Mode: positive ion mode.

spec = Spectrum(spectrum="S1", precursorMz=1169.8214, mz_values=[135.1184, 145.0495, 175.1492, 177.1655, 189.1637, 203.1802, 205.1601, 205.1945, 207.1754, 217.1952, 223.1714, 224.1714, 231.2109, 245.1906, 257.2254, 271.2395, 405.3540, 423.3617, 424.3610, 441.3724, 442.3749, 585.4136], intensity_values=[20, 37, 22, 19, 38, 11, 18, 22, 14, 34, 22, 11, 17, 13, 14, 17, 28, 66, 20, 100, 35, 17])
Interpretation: Ion formula probably C72H113O12+. Confidence 0.52. RT 5.3 min.
Fragment ions: m/z 145.0495 C6H9O4+; m/z 175.1492 C13H19+; m/z 189.1637 C14H21+; m/z 203.1802 C15H23+; m/z 205.1601 C14H21O+; m/z 205.1945 C15H25+; m/z 207.1754 C14H23O+; m/z 217.1952 C16H25+; m/z 231.2109 C17H27+; m/z 245.1906 C17H25O+; m/z 257.2254 C19H29+; m/z 405.3540 C30H45+; m/z 423.3617 C30H47O+; m/z 441.3724 C30H49O2+

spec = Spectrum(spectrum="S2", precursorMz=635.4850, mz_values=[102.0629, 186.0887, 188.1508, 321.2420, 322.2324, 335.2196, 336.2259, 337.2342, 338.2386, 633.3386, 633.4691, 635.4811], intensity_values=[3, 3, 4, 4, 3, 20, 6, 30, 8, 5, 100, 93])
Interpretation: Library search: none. Ranked ion formulas (unconfirmed): C33H67N2O9+ 0.10. RT 5.4 min.

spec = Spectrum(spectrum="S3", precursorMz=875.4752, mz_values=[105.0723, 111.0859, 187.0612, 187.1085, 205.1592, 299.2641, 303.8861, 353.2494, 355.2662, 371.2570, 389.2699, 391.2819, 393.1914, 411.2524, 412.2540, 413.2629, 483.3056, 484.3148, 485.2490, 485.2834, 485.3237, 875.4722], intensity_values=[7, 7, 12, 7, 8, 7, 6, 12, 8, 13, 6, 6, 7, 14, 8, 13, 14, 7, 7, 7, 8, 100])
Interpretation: C45H72NaO15+; most likely C45H72O15 as [M+Na]+. No structure assigned. This ion alone may not settle the call. Confidence 0.87. RT 3.0 min.
Fragment ions: m/z 187.0612 C8H11O5+; m/z 187.1085 C11H16NaO+; m/z 205.1592 C14H21O+; m/z 353.2494 C24H33O2+; m/z 389.2699 C24H37O4+; m/z 393.1914 C21H29O7+; m/z 483.3056 C28H44NaO5+; m/z 485.2490 C26H38NaO7+; m/z 875.4722 C45H72NaO15+ precursor

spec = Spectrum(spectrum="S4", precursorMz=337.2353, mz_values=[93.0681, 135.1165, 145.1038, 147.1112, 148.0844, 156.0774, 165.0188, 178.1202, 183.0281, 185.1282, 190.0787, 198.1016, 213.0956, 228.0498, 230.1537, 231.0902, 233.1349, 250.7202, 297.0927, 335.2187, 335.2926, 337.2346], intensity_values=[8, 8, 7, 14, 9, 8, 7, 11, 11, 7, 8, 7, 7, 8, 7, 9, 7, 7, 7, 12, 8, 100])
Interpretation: Ion formula C18H34NaO4+; adduct and structure open. This ion alone may not settle the call. RT 2.9 min.

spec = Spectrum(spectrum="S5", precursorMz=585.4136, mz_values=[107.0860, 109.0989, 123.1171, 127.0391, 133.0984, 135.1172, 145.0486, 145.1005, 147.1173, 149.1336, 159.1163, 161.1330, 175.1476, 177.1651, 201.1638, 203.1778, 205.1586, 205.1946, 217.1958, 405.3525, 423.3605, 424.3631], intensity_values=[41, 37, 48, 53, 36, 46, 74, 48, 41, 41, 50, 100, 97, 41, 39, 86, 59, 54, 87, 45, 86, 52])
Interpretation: Ion formula probably C36H57O6+. This ion alone may not settle the call. Confidence 0.73. RT 5.3 min.
Fragment ions: m/z 107.0860 C8H11+; m/z 123.1171 C9H15+; m/z 127.0391 C6H7O3+; m/z 135.1172 C10H15+; m/z 145.0486 C6H9O4+; m/z 145.1005 C11H13+; m/z 147.1173 C11H15+; m/z 149.1336 C11H17+; m/z 159.1163 C12H15+; m/z 161.1330 C12H17+; m/z 175.1476 C13H19+; m/z 177.1651 C13H21+; m/z 201.1638 C15H21+; m/z 203.1778 C15H23+; m/z 205.1586 C14H21O+; m/z 205.1946 C15H25+; m/z 217.1958 C16H25+; m/z 405.3525 C30H45+; m/z 423.3605 C30H47O+

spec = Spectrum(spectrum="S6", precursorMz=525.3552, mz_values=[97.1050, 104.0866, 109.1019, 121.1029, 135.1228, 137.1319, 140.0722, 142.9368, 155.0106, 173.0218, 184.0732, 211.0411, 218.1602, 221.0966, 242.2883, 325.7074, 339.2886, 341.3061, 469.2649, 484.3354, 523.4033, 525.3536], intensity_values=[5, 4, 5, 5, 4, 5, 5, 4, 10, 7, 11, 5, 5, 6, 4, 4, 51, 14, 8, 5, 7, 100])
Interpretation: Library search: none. No confident formula. Low-mass fragments fit 109.1019 C8H13+. RT 4.0 min.

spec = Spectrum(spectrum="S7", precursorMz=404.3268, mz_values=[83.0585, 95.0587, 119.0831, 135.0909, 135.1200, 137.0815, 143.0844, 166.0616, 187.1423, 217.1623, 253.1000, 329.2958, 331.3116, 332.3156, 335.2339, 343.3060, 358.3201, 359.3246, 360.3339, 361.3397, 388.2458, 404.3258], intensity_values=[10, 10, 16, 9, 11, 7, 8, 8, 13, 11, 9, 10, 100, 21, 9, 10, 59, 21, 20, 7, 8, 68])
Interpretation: C24H42N3O2+; most likely C24H41N3O2 as [M+H]+. No structure assigned. Class: Carboxylic acids and derivatives. This scan alone may not settle the call. Confidence 0.90. RT 2.9 min.
Fragment ions: m/z 135.0909 C8H11N2+; m/z 143.0844 C11H11+; m/z 166.0616 C7H8N3O2+; m/z 329.2958 C22H37N2+; m/z 331.3116 C22H39N2+; m/z 358.3201 C23H40N3+; m/z 404.3258 C24H42N3O2+ precursor
Ranked candidates for C24H41N3O2 [M+H]+: CCCCCCCCC=CCCCCCCCC1NC(C(=O)O)Cc2[nH]cnc21 (in silico) 0.18; none of these 0.82

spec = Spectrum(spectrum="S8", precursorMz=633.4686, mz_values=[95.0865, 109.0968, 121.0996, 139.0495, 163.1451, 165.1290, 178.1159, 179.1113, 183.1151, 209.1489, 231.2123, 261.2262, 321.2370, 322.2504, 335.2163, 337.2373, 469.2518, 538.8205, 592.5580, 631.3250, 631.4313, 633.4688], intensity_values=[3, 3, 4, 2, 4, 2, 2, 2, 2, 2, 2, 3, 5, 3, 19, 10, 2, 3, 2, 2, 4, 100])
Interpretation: Ion formula probably C36H66NaO7+. This scan alone may not settle the call. RT 5.4 min.

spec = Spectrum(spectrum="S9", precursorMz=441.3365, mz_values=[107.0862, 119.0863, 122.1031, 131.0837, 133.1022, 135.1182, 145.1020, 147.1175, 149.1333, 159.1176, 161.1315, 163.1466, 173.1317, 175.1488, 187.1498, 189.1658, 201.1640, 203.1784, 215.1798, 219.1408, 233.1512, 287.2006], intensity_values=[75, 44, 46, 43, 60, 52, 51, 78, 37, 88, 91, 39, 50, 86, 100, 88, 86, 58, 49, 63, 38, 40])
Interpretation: Ion formula C29H45O3+; adduct and structure open. Confidence 0.99. RT 4.9 min.
Fragment ions: m/z 107.0862 C8H11+; m/z 119.0863 C9H11+; m/z 133.1022 C10H13+; m/z 145.1020 C11H13+; m/z 147.1175 C11H15+; m/z 149.1333 C11H17+; m/z 159.1176 C12H15+; m/z 161.1315 C12H17+; m/z 173.1317 C13H17+; m/z 175.1488 C13H19+; m/z 201.1640 C15H21+; m/z 203.1784 C15H23+; m/z 215.1798 C16H23+; m/z 287.2006 C19H27O2+

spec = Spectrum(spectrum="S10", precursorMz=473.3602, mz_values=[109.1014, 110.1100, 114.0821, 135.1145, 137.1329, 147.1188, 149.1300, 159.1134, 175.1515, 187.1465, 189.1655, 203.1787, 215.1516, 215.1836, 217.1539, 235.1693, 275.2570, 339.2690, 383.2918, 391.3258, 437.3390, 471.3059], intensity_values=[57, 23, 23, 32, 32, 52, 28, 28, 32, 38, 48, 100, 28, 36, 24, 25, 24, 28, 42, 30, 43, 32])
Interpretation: Ion formula C30H49O4+; adduct and structure open. RT 4.4 min.

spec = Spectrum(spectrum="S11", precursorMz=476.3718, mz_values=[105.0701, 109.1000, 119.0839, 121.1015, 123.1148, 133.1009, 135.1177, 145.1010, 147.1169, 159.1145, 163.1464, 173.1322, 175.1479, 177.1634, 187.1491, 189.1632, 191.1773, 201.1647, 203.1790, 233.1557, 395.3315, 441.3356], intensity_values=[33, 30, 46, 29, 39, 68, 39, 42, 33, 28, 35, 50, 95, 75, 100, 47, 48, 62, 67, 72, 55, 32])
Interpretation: Ion formula probably C29H50NO4+. Confidence 0.54. RT 3.5 min.
Fragment ions: m/z 105.0701 C8H9+; m/z 109.1000 C8H13+; m/z 121.1015 C9H13+; m/z 133.1009 C10H13+; m/z 135.1177 C10H15+; m/z 145.1010 C11H13+; m/z 147.1169 C11H15+; m/z 173.1322 C13H17+; m/z 175.1479 C13H19+; m/z 177.1634 C13H21+; m/z 187.1491 C14H19+; m/z 189.1632 C14H21+; m/z 201.1647 C15H21+; m/z 203.1790 C15H23+; m/z 395.3315 C28H43O+; m/z 441.3356 C29H45O3+

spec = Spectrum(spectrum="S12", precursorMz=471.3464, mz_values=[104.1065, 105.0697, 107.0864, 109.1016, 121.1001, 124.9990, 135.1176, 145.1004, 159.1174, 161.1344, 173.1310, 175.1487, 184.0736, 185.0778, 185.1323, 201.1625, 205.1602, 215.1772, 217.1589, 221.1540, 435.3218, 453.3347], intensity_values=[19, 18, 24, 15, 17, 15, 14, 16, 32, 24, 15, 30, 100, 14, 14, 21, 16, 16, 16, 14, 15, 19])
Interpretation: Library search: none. No confident formula. Neutral losses: H2O to 453.3347. Low-mass fragments fit 159.1174 C12H15+, 135.1176 C10H15+, 109.1016 C8H13+, 107.0864 C8H11+, 105.0697 C8H9+, 104.1065 C5H14NO+. RT 3.1 min.

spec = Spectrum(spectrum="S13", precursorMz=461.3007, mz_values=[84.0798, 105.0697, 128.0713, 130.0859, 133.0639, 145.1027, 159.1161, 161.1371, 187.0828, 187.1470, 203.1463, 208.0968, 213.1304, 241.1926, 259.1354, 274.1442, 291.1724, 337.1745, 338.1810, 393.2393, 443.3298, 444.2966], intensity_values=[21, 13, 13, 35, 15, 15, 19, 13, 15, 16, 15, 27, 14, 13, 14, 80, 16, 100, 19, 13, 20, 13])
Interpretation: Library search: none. Ranked ion formulas (unconfirmed): C26H41N2O5+ 0.19. Neutral losses: C5H8 to 393.2393. Low-mass fragments fit 128.0713 C6H10NO2+, 105.0697 C8H9+, 84.0798 C5H10N+. RT 2.5 min.

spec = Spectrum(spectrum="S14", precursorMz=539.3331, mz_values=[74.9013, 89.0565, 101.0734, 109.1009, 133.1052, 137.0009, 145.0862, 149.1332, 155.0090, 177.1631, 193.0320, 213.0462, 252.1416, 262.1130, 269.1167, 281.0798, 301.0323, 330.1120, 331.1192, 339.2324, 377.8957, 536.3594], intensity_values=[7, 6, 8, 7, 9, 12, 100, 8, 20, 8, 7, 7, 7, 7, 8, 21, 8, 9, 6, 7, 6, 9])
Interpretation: Ion formula probably C26H52O9P+. RT 5.3 min.
Fragment ions: m/z 109.1009 C8H13+; m/z 137.0009 C3H6O4P+; m/z 145.0862 C7H13O3+; m/z 149.1332 C11H17+; m/z 177.1631 C13H21+

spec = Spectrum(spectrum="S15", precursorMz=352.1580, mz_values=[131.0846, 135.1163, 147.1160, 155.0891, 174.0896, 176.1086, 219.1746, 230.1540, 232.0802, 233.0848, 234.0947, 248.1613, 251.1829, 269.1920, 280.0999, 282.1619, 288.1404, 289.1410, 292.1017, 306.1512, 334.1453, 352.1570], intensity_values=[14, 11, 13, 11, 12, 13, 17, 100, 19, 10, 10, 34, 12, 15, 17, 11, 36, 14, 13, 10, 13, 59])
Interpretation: Ion formula probably C18H26NO4S+. Confidence 0.66. RT 2.5 min.
Fragment ions: m/z 131.0846 C10H11+; m/z 135.1163 C10H15+; m/z 147.1160 C11H15+; m/z 155.0891 C9H15S+; m/z 219.1746 C15H23O+; m/z 230.1540 C15H20NO+; m/z 232.0802 C13H14NOS+; m/z 233.0848 C10H17O4S+; m/z 234.0947 C13H16NOS+; m/z 280.0999 C14H18NO3S+; m/z 288.1404 C17H22NOS+; m/z 292.1017 C15H18NO3S+; m/z 306.1512 C17H24NO2S+; m/z 334.1453 C18H24NO3S+; m/z 352.1570 C18H26NO4S+ precursor
Ranked candidates for C18H25NO4S [M+H]+: Estradiol sulfamate, CC12CCC3c4ccc(OS(N)(=O)=O)cc4CCC3C1CCC2O 0.27; none of these 0.73

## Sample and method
Organism or sample type: Mus musculus
Mass spectrometer: impact
Genotype: ApoE knockout
Material: feces
Dataset: ApoE-Knockout Mice Hypoxia Antibiotics
